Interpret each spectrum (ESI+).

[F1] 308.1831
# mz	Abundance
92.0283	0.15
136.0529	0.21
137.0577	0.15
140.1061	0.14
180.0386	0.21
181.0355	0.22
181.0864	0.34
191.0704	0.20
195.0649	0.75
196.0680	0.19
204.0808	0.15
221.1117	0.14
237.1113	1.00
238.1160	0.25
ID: Tentatively Buflomedil, COc1cc(OC)c(C(=O)CCCN2CCCC2)c(OC)c1 (C17H25NO4, [M+H]+). (p = 0.57). Retention time: 3.3 min.
Candidates for C17H25NO4 [M+H]+, with the chance of each: Buflomedil, COc1cc(OC)c(C(=O)CCCN2CCCC2)c(OC)c1, p=0.57; COc1cc(CO)cc(OC)c1C(=O)CCCN1CCCC1, p=0.11; not listed, p=0.32
Assigned peaks: 137.0577 C8H9O2+; 140.1061 C8H14NO+; 181.0864 C10H13O3+; 191.0704 C11H11O3+; 195.0649 C10H11O4+; 237.1113 C13H17O4+ (loss of C4H9N)

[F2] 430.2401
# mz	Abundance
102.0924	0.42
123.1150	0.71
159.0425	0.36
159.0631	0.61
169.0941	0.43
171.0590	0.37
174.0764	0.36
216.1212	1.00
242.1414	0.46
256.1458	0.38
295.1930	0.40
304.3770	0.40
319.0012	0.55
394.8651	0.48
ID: The ion is C21H36NO8+. This scan alone may not settle the call. Some main peaks are unassigned, so the spectrum may be mixed. Retention time: 3.4 min.

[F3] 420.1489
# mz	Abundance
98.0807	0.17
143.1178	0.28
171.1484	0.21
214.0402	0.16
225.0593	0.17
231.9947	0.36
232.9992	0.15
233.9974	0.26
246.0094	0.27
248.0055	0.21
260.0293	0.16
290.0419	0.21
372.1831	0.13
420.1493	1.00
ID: C21H27ClN3O2S+; most likely C21H26ClN3O2S as [M+H]+. No structure assigned. (p = 0.75). Retention time: 3.4 min.
Candidates for C21H26ClN3O2S [M+H]+, with the chance of each: O=S1c2ccccc2N(CCCN2CCN(CCO)CC2)c2cc(Cl)ccc21, p=0.44; OCCN1CCN(CCCN2c3ccc(O)cc3Sc3ccc(Cl)cc32)CC1, p=0.08; not listed, p=0.48
Assigned peaks: 143.1178 C7H15N2O+; 171.1484 C9H19N2O+; 231.9947 C7H7ClN3O2S+; 246.0094 C8H9ClN3O2S+; 248.0055 C11H7ClN3S+; 260.0293 C14H11ClNS+; 290.0419 C15H13ClNOS+; 372.1831 C21H27ClN3O+ (loss of OS); 420.1493 C21H27ClN3O2S+ (precursor)

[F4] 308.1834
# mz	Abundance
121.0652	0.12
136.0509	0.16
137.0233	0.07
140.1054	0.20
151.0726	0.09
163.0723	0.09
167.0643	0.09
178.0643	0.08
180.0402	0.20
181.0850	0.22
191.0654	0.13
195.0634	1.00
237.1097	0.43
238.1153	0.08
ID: Tentatively Buflomedil, COc1cc(OC)c(C(=O)CCCN2CCCC2)c(OC)c1 (C17H25NO4, [M+H]+). This scan alone may not settle the call. (p = 0.52). Retention time: 3.3 min.
Candidates for C17H25NO4 [M+H]+, with the chance of each: Buflomedil, COc1cc(OC)c(C(=O)CCCN2CCCC2)c(OC)c1, p=0.52; not listed, p=0.48
Assigned peaks: 121.0652 C8H9O+; 137.0233 C7H5O3+; 140.1054 C8H14NO+; 181.0850 C10H13O3+; 195.0634 C10H11O4+; 237.1097 C13H17O4+ (loss of C4H9N)

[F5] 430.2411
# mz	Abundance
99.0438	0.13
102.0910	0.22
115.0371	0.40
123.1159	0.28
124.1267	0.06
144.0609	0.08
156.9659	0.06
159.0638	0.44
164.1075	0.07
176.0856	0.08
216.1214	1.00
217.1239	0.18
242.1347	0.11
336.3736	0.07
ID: Likely COC(=O)CCC(=O)OCCN1C(C)(C)CC(OC(=O)CCC(=O)OC)CC1(C)C (C21H35NO8, [M+H]+). (p = 0.74). Retention time: 3.4 min.
Candidates for C21H35NO8 [M+H]+, with the chance of each: COC(=O)CCC(=O)OCCN1C(C)(C)CC(OC(=O)CCC(=O)OC)CC1(C)C, p=0.74; not listed, p=0.26
Assigned peaks: 99.0438 C5H7O2+; 102.0910 C5H12NO+; 115.0371 C5H7O3+; 123.1159 C9H15+; 159.0638 C7H11O4+; 164.1075 C10H14NO+; 216.1214 C10H18NO4+

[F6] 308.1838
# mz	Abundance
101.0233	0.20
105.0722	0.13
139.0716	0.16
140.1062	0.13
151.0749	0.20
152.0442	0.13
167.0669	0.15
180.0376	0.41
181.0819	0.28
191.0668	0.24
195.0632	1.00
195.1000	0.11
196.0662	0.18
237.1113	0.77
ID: Tentatively Buflomedil, COc1cc(OC)c(C(=O)CCCN2CCCC2)c(OC)c1 (C17H25NO4, [M+H]+). (p = 0.57). Retention time: 3.3 min.
Candidates for C17H25NO4 [M+H]+, with the chance of each: Buflomedil, COc1cc(OC)c(C(=O)CCCN2CCCC2)c(OC)c1, p=0.57; not listed, p=0.43
Assigned peaks: 101.0233 C4H5O3+; 140.1062 C8H14NO+; 151.0749 C9H11O2+; 195.0632 C10H11O4+; 195.1000 C11H15O3+; 237.1113 C13H17O4+ (loss of C4H9N)

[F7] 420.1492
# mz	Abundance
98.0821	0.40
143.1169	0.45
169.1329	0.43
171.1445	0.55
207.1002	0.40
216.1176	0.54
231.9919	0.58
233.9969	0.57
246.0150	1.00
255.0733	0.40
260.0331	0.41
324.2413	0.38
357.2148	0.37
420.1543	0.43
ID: Ion formula probably C21H27ClN3O2S+. (p = 0.58). Retention time: 3.4 min.
Candidates for C21H26ClN3O2S [M+H]+, with the chance of each: O=S1c2ccccc2N(CCCN2CCN(CCO)CC2)c2cc(Cl)ccc21, p=0.30; OCCN1CCN(CCCN2c3ccc(O)cc3Sc3ccc(Cl)cc32)CC1, p=0.05; not listed, p=0.65
Assigned peaks: 143.1169 C7H15N2O+; 169.1329 C9H17N2O+; 246.0150 C13H9ClNS+; 255.0733 C12H16ClN2S+; 420.1543 C21H27ClN3O2S+ (precursor)

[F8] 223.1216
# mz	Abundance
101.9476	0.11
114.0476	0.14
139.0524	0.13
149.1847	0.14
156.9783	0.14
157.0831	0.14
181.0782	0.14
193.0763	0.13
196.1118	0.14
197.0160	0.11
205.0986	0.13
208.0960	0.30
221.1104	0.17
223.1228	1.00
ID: Ion formula probably C15H15N2+. May be an in-source fragment. Retention time: 3.3 min.

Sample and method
Acquired on: maXis
Dose: 10 µM
Run type: standard
Extract: methanol
Title: NIH Pharmacologically Active Library
